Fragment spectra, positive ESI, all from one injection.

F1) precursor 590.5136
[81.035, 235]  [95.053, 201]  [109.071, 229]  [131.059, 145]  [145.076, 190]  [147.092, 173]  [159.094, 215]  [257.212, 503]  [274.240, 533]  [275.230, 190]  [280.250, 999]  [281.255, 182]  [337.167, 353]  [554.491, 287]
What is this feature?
Neutral losses: 2 H2O to 554.491. By mass alone: 147.092 C9H11N2+, 145.076 C9H9N2+. Retention time: 10.1 min.

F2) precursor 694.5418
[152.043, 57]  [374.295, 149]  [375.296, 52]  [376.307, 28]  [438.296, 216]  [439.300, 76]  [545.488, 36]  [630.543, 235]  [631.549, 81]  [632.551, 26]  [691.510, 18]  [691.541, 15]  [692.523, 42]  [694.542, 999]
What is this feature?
Reads as inorganic or metal-containing ion. A better scan would help confirm this. Retention time: 10.6 min.

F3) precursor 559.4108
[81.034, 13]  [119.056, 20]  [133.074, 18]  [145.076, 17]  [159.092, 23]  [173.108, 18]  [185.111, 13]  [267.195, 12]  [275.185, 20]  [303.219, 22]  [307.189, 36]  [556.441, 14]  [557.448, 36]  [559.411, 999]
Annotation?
By mass alone: 159.092 C10H11N2+, 145.076 C9H9N2+. Possible markers: 159.092 (tryptophan immonium). Retention time: 10.4 min.

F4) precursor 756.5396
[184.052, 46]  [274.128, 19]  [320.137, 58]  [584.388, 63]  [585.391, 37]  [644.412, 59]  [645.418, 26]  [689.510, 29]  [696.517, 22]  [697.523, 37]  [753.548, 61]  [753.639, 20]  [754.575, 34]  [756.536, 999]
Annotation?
Neutral losses: C2H4O2 to 696.517. Retention time: 10.3 min.

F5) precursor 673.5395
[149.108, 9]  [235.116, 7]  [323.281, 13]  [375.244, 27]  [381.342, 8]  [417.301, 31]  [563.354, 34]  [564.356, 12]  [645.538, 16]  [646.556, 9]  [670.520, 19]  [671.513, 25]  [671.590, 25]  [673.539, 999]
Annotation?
Ion formula probably C42H73O6+. A better scan would help confirm this. Retention time: 10.5 min.

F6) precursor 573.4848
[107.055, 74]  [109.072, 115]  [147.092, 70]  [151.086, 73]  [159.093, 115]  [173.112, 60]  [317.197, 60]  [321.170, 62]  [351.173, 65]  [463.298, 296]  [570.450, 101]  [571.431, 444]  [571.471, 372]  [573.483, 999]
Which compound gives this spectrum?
By mass alone: 151.086 C8H11N2O+, 147.092 C9H11N2+. Retention time: 10.4 min.

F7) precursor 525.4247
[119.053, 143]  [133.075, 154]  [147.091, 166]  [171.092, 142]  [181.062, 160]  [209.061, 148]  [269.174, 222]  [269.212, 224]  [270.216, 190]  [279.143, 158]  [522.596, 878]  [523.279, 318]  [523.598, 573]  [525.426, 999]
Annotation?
By mass alone: 171.092 C11H11N2+, 147.091 C9H11N2+. Retention time: 10.9 min.

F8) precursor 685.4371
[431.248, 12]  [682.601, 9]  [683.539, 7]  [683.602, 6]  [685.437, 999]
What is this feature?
Composition C42H63NaO4P+; not identified further. This ion alone may not settle the call. Retention time: 11.1 min.

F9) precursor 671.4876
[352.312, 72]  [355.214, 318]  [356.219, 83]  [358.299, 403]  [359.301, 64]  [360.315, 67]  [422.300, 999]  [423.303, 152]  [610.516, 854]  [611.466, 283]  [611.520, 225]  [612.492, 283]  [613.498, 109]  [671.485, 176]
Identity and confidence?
Likely formula C39H68O7 ([M+Na]+, ion C39H68NaO7+). Retention time: 10.0 min.

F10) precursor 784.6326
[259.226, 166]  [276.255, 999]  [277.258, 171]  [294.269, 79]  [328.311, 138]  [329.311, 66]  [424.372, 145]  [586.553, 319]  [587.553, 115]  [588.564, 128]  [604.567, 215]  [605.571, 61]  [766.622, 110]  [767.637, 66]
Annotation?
Neutral losses: H2O to 766.622, C6H12O6 to 604.567. Retention time: 10.5 min.

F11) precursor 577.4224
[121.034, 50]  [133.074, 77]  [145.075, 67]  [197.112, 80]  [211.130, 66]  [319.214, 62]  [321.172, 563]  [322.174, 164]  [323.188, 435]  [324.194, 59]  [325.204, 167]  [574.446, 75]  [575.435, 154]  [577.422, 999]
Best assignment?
Unknown. Retention time: 10.3 min.

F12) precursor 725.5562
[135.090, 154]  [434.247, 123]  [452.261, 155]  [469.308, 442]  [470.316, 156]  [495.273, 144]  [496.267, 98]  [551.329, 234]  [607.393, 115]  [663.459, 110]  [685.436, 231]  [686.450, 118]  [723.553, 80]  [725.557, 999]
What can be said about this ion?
Not annotated. Retention time: 10.5 min.

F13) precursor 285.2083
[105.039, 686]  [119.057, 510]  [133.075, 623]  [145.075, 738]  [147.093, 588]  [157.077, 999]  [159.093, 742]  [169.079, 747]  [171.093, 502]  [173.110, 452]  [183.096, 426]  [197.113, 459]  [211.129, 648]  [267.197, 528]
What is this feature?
Neutral losses: H2O to 267.197. Retention time: 10.2 min.

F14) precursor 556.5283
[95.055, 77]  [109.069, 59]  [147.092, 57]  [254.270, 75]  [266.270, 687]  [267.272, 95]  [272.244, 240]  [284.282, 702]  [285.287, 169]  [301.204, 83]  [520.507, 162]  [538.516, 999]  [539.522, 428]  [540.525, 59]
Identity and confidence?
Neutral losses: H2O to 538.516, 2 H2O to 520.507. By mass alone: 147.092 C9H11N2+. Retention time: 10.5 min.

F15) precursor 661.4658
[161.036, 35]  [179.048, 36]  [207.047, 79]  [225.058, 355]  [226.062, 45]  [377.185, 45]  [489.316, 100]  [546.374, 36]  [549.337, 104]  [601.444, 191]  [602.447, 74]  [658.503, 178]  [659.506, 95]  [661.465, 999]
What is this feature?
Ion formula probably C37H66NaO8+. Retention time: 10.2 min.

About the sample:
Organism or sample type: Sarcophyton glaucum
Instrument: maXis
Study design: Soft coral Sarcophyton colonies were collected at many reef sites and extracted for untargeted LC-MS/MS metabolomics. The design allows comparison of chemistry between two species and between genetic clades of S. glaucum.
Sample: genotype: clade F; extract: dichloromethane-methanol (1:1); latitude and longitude as deposited: 7.54 N, 134.47 E; method: C18 reverse phase, ESI positive, maXis; material: soft coral tissue, dried
Title: Sarcophyton coral samples from Palau
Keywords: coral
